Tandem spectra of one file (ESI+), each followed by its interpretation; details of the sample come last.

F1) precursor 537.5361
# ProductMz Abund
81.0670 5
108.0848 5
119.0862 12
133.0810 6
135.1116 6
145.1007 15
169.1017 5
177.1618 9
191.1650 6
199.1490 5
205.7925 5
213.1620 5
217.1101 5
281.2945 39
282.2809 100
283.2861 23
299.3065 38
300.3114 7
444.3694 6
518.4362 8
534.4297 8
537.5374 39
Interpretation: Tentative composition C34H69N2O2+. A better scan would help confirm this. RT 595 s.

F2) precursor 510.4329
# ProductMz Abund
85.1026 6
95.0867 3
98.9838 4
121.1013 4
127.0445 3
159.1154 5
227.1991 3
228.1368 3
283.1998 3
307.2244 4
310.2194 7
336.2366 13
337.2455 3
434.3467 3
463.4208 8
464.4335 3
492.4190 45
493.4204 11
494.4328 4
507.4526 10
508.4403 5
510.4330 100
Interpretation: Losses from the precursor: H2O to 492.4190. Small ions: 159.1154 C12H15+. Tentative formulas, best first: C31H60NO2S+ 0.15. RT 597 s.

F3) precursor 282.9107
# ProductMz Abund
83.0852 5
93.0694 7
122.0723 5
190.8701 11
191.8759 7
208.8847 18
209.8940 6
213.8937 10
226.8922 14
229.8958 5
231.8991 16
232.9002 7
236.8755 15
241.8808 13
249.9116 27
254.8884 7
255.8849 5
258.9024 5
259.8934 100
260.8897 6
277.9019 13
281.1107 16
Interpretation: Reads as inorganic or metal-containing ion. RT 605 s.

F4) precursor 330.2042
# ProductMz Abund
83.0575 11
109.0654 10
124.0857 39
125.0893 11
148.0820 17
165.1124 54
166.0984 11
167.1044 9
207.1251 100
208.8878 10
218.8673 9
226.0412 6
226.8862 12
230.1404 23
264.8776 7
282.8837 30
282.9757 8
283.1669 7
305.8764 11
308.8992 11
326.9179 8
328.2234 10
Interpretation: Tentative composition C20H28NO3+. A better scan would help confirm this. Some main peaks are unassigned, so the spectrum may be mixed. RT 608 s.

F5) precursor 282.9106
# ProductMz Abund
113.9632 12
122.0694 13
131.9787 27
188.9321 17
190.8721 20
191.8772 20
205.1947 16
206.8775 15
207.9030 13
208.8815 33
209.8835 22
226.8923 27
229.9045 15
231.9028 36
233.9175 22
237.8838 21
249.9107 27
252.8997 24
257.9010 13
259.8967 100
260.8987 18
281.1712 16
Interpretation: Reads as inorganic or metal-containing ion. RT 608 s.

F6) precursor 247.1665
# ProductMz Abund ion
124.0859 100 C6H10N3+
165.1130 4
189.1129 3
206.1389 10 C10H16N5+ (loss of C2H3N)
228.1289 4
247.1658 11 precursor
Interpretation: Tentative composition C12H19N6+. A better scan would help confirm this. RT 609 s.

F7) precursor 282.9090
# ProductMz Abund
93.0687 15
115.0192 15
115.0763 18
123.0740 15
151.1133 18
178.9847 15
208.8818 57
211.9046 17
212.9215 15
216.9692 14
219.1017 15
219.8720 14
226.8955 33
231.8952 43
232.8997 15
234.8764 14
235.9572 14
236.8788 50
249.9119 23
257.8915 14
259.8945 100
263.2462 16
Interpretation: Reads as inorganic or metal-containing ion. RT 609 s.

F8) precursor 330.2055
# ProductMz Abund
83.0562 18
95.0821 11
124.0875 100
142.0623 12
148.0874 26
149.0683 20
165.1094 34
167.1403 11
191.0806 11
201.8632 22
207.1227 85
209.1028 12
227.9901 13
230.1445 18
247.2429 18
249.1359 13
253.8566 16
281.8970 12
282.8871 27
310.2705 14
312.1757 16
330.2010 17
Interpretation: Tentative composition C20H28NO3+. Some main peaks are unassigned, so the spectrum may be mixed. RT 609 s.

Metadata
Organism: Homo sapiens
Instrument: maXis
Study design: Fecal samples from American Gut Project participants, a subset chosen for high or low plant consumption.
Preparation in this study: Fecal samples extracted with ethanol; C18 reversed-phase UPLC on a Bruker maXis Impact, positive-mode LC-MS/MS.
This injection: material: feces; extract: ethanol; method: C18 RP-UPLC, Bruker maXis Impact, positive mode
Dataset: AGP high/low plant consumption subset
